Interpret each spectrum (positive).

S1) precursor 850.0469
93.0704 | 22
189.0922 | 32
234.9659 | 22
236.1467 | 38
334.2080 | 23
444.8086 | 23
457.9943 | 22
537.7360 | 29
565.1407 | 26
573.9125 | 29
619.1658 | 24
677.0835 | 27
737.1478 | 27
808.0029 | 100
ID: Precursor loses C3H6 to 808.0029. Small ions: 93.0704 C7H9+. Formula: undetermined. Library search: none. RT 287 s.

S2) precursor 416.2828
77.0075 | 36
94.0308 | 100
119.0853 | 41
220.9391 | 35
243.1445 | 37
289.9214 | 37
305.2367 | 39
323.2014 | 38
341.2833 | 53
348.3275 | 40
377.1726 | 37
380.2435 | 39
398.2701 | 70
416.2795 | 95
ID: Precursor loses H2O to 398.2701. Small ions: 119.0853 C9H11+. Formula: undetermined. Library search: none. RT 290 s.

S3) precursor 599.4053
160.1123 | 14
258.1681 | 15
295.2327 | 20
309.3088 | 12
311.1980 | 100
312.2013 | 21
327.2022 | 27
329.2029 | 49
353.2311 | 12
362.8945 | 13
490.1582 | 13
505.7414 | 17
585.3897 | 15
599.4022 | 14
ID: Small ions: 160.1123 C11H14N+. Candidate ion formulas, none certain: C35H55N2O6+ (score 0.09, explains 62%). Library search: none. RT 307 s.

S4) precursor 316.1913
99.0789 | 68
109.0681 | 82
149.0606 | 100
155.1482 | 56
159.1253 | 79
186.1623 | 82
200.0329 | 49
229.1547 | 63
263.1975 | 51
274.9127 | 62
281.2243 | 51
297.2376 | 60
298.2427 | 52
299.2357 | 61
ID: Fragment formulas: 149.0606 C9H9O2+, 99.0789 C6H11O+. Ion formula probably C19H26NO3+. Some main peaks are unassigned, so the spectrum may be mixed. RT 343 s.

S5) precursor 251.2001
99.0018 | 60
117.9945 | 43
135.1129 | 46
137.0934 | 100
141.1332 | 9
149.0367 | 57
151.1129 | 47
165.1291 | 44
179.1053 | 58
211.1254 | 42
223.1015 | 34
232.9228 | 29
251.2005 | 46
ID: Ion formula probably C16H27O2+. A better scan would help confirm this. Some main peaks are unassigned, so the spectrum may be mixed. RT 354 s.

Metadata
Source: Homo sapiens
Instrument: maXis
Run details: treatment: personal products resumed; material: skin swab, Armpit; time: week 8; clinical group: healthy; method: C18 positive ESI, maXis Q-TOF
Title: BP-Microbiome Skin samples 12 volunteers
